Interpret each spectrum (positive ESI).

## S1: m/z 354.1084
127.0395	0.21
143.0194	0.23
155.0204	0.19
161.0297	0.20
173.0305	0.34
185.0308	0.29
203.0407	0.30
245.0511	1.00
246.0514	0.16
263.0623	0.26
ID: Formula candidates: C16H18F2N3O2S+ (score 0.86, explains 89%). If right, neutral C16H17F2N3O2S, [M+H]+. If C16H18F2N3O2S+: fragment formulas: 263.0623 C13H9F2N2O2+, 246.0514 C9H10F2N3OS+, 127.0395 C4H9F2S+. RT 18 s.

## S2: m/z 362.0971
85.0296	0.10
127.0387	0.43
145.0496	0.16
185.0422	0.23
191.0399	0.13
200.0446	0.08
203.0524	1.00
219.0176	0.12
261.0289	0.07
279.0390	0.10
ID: Formula candidates: C12H22NNaO8P+ (score 0.27, explains 89%). RT 21 s.

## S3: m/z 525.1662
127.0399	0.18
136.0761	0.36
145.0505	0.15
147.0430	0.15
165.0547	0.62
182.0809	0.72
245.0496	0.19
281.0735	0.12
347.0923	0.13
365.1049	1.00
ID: By mass alone: 136.0761 C8H10NO+. Possible markers: 136.0761 (tyrosine immonium). RT 22 s.

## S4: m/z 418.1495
107.0493	0.23 = C7H7O+
153.0544	0.29 = C8H9O3+
179.0339	1.00 = C9H7O4+
180.0367	0.11
202.1087	0.15
216.1227	0.30 = C10H18NO4+
241.0867	0.16 = C15H13O3+
269.0800	0.49 = C16H13O4+
297.0769	0.20 = C17H13O5+
315.0864	0.40 = C17H15O6+
ID: Ion formula probably C21H24NO8+. RT 206 s.

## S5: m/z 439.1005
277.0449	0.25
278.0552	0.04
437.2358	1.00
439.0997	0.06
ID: Ion formula C21H20NaO9+; adduct and structure open. A better scan would help confirm this. Much of the strong signal is not assigned to this ion. RT 211 s.

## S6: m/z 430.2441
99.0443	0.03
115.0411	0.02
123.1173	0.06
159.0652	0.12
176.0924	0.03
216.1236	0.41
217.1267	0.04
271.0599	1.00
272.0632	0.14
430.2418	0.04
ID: Ion formula C21H36NO8+; adduct and structure open. A better scan would help confirm this. Much of the strong signal is not assigned to this ion. RT 235 s.

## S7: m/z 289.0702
107.0501	0.07 = C7H7O+
119.0482	0.11
147.0437	0.42 = C9H7O2+
148.0430	0.05
149.0224	0.14
153.0184	0.30 = C7H5O4+
167.0334	1.00 = C8H7O4+
168.0358	0.09
215.0706	0.35 = C13H11O3+ loss of C2H2O3
287.0903	0.17
ID: [M+H]+ of C15H12O6; a weak lead is Dihydrokaempferol, O=C1c2c(O)cc(O)cc2OC(c2ccc(O)cc2)C1O or something close to it. RT 246 s.
Chance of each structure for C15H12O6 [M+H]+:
Dihydrokaempferol, O=C1c2c(O)cc(O)cc2OC(c2ccc(O)cc2)C1O, p=26%
2-hydroxy-2,3-dihydrogenistein, O=C1c2c(O)cc(O)cc2OC(O)C1c1ccc(O)cc1, p=5%
Maesopsin, O=C1c2c(O)cc(O)cc2OC1(O)Cc1ccc(O)cc1, p=3%
not listed, p=66%

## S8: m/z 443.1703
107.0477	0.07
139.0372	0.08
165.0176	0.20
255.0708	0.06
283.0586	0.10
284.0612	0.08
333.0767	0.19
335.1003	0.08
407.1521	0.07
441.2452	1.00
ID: Ion formula C24H27O8+; adduct and structure open. A better scan would help confirm this. Much of the strong signal is not assigned to this ion. RT 258 s.

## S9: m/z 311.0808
92.0501	0.11 = C6H6N+
108.0446	0.36 = C6H6NO+
154.0612	0.12 = C6H8N3O2+
156.0112	0.32 = C6H6NO2S+
156.0768	1.00 = C6H10N3O2+
157.0798	0.07
173.0581	0.08
218.0224	0.07 = C6H8N3O4S+ loss of C6H7N
245.1029	0.11 = C12H13N4O2+ loss of H2O2S
311.0806	0.14 = C12H15N4O4S+ (precursor)
ID: Likely Sulfadimethoxine, COc1cc(NS(=O)(=O)c2ccc(N)cc2)nc(OC)n1 (C12H14N4O4S, [M+H]+). Class: Benzene and substituted derivatives. RT 264 s.
Chance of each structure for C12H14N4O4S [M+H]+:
Sulfadimethoxine, COc1cc(NS(=O)(=O)c2ccc(N)cc2)nc(OC)n1, p=79%
sulphamoprine, COc1cc(OC)nc(NS(=O)(=O)c2ccc(N)cc2)n1, p=9%
Sulfadoxine, COc1ncnc(NS(=O)(=O)c2ccc(N)cc2)c1OC, p=5%
not listed, p=7%

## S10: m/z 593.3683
122.0726	0.13 = C8H10O+•
157.1026	0.09
253.1928	0.35
254.1978	0.11
271.0602	0.11 = C15H11O5+
271.2068	1.00 = C19H27O+
272.2089	0.20
355.2614	0.20
413.3062	0.36 = C27H41O3+
431.3130	0.40
ID: Ion formula C33H53O9+; adduct and structure open. Class: Steroids and steroid derivatives. A better scan would help confirm this. RT 294 s.

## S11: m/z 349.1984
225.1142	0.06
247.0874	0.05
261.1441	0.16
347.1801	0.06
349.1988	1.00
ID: Ion formula probably C18H30NaO5+. A better scan would help confirm this. RT 321 s.

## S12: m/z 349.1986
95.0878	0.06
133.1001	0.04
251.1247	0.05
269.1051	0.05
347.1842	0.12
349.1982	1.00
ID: Ion formula probably C18H30NaO5+. RT 326 s.

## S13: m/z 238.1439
109.0654	0.09 = C7H9O+
119.0843	0.04
136.1119	0.20 = C9H14N+
137.0967	0.05 = C9H13O+
148.0751	0.22 = C9H10NO+ loss of C4H10O2
149.0824	0.04
150.1253	0.05
178.1225	1.00 = C11H16NO+ loss of C2H4O2
179.1265	0.06
238.1425	0.10 = C13H20NO3+ (precursor)
ID: Ion C13H20NO3+, likely [M+H]+ of C13H19NO3; structure open. RT 326 s.

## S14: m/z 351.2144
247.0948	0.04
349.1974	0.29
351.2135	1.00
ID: Ion formula C18H32NaO5+; adduct and structure open. This ion alone may not settle the call. RT 333 s.

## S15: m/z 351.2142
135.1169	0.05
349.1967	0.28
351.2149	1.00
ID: Ion formula C18H32NaO5+; adduct and structure open. This ion alone may not settle the call. RT 334 s.

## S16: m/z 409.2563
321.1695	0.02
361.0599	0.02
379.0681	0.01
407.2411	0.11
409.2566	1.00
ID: Ion formula probably C21H38NaO6+. RT 342 s.

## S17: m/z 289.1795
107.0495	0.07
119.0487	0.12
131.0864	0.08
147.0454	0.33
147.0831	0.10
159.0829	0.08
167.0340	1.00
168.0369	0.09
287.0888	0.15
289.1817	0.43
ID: Ion formula C18H25O3+; adduct and structure open. A better scan would help confirm this. Much of the strong signal is not assigned to this ion. RT 346 s.

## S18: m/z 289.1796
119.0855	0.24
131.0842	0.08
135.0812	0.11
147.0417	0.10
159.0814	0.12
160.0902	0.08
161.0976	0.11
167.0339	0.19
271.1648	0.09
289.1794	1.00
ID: Ion formula C18H25O3+; adduct and structure open. RT 349 s.

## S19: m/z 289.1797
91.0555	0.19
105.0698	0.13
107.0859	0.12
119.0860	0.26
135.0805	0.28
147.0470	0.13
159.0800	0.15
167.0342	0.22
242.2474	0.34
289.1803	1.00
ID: Ion formula C18H25O3+; adduct and structure open. RT 350 s.

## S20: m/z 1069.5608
127.0398	0.07 = C6H7O3+
145.0494	0.31 = C6H9O4+
147.0645	0.08 = C6H11O4+
217.1948	0.11 = C16H25+
405.3515	0.23 = C30H45+
406.3535	0.08
423.3618	1.00 = C30H47O+
424.3659	0.32
567.4041	0.10
599.3956	0.08 = C36H55O7+
ID: [M+H]+ of C54H84O21; probably Soyasaponin bg, CC1=C(O)C(=O)CC(OC2CC(C)(C)CC3C4=CCC5C6(C)CCC(OC7OC(C(=O)O)C(O)C(O)C7OC7OC(CO)C(O)C(O)C7OC7OC(C)C(O)C(O)C7O)C(C)(CO)C6CCC5(C)C4(C)CCC23C)O1 or a near isomer. RT 367 s.
Chance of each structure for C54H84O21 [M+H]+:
Soyasaponin bg, CC1=C(O)C(=O)CC(OC2CC(C)(C)CC3C4=CCC5C6(C)CCC(OC7OC(C(=O)O)C(O)C(O)C7OC7OC(CO)C(O)C(O)C7OC7OC(C)C(O)C(O)C7O)C(C)(CO)C6CCC5(C)C4(C)CCC23C)O1, p=72%
not listed, p=28%

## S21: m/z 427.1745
147.0447	0.22 = C9H7O2+
165.0186	1.00 = C8H5O4+
166.0208	0.09
179.0316	0.06
183.0286	0.16 = C8H7O5+
191.0350	0.08 = C10H7O4+
271.0932	0.09
285.0726	0.20
289.1066	0.24 = C16H17O5+
307.1175	0.09 = C16H19O6+
ID: Ion formula probably C24H27O7+. RT 370 s.

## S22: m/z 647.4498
333.2034	0.14 = C18H30NaO4+
334.2075	0.04
335.2195	1.00 = C18H32NaO4+
336.2231	0.21
337.2288	0.04
ID: Ion formula probably C36H64NaO8+. RT 373 s.

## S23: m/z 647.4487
333.2030	0.13 = C18H30NaO4+
334.2070	0.03
335.2194	1.00 = C18H32NaO4+
336.2229	0.19
337.2306	0.05
ID: Ion formula probably C36H64NaO8+. RT 375 s.

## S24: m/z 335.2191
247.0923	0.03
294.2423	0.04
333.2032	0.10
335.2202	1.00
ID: Ion C18H32NaO4+, likely [M+Na]+ of C18H32O4; structure open. RT 381 s.

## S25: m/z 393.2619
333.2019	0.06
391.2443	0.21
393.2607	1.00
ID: Ion formula probably C21H38NaO5+. A better scan would help confirm this. RT 399 s.

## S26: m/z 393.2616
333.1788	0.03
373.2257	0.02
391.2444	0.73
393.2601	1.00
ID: Ion formula probably C21H38NaO5+. RT 403 s.

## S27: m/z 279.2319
67.0557	0.23
79.0562	0.21
81.0708	0.71 = C6H9+
93.0715	0.14
95.0862	1.00 = C7H11+
107.0854	0.21 = C8H11+
109.1012	0.63 = C8H13+
123.1173	0.33 = C9H15+
137.1305	0.14
145.1025	0.15
ID: Ion formula C18H31O2+; adduct and structure open. Class: Fatty Acyls. A better scan would help confirm this. RT 414 s.

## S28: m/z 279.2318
67.0555	0.26
81.0709	0.81 = C6H9+
93.0706	0.21 = C7H9+
95.0862	1.00 = C7H11+
107.0856	0.20 = C8H11+
109.1016	0.37 = C8H13+
121.1016	0.19 = C9H13+
123.1168	0.16 = C9H15+
131.0856	0.18 = C10H11+
135.1170	0.17 = C10H15+
ID: Likely the lipid FA 18:3 (C18H30O2, [M+H]+). RT 424 s.

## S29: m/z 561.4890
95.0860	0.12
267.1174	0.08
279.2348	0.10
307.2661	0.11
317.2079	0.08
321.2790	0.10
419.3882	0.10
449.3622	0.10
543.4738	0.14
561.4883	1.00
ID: Ion formula probably C36H65O4+. RT 440 s.

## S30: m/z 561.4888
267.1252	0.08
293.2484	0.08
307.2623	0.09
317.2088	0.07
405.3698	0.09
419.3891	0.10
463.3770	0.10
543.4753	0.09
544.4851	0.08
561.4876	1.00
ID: Ion formula probably C36H65O4+. RT 442 s.

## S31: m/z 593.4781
95.0861	0.08 = C7H11+
109.1020	0.10 = C8H13+
113.0952	0.09 = C7H13O+
123.1180	0.07
137.1330	0.09 = C10H17+
147.1165	0.12 = C11H15+
209.1525	0.08
261.2208	0.08 = C18H29O+
279.2315	1.00 = C18H31O2+
280.2366	0.15
ID: Ion formula C36H65O6+; adduct and structure open. A better scan would help confirm this. RT 454 s.

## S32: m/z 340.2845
109.1027	0.10
133.1017	0.09 = C10H13+
142.1592	0.27 = C9H20N+
154.1227	0.08 = C9H16NO+
172.1349	0.12
263.2379	0.12 = C18H31O+ loss of C2H7NO2
280.2636	0.56 = C18H34NO+ loss of C2H4O2
298.2754	1.00 = C18H36NO2+ loss of C2H2O
299.2773	0.11
340.2836	0.49 = C20H38NO3+ (precursor)
ID: Ion C20H38NO3+, likely [M+H]+ of C20H37NO3; structure open. Class: Fatty Acyls. RT 475 s.

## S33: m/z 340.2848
95.0861	0.10 = C7H11+
133.1028	0.11
142.1589	0.24 = C9H20N+
154.1224	0.27 = C9H16NO+
172.1346	0.14
280.2653	0.70
281.2693	0.18
298.2756	1.00 = C18H36NO2+ loss of C2H2O
299.2780	0.14
340.2855	0.35 = C20H38NO3+ (precursor)
ID: Ion formula C20H38NO3+; adduct and structure open. A better scan would help confirm this. RT 478 s.

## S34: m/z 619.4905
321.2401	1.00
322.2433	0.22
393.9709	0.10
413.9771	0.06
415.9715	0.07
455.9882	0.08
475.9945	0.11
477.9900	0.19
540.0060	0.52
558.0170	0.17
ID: Ion formula C36H68NaO6+; adduct and structure open. Much of the strong signal is not assigned to this ion. RT 479 s.

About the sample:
Source given for the study: food metagenome
Mass spectrometer: maXis
Study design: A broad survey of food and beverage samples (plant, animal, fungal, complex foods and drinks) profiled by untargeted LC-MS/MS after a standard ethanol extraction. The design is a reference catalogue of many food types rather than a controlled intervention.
Food category: food_source_complex
Method: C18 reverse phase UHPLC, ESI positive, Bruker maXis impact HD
Setting: solid material, frozen
Material: Grain_mixtures_zoo_foods_other_plant
Extract: ethanol-water (19:1)
Dataset: GFOP - Food - Beverage - Data set 1
Keywords: GFOP, Food, Beverage, FoodOmics, untargeted metabolomics
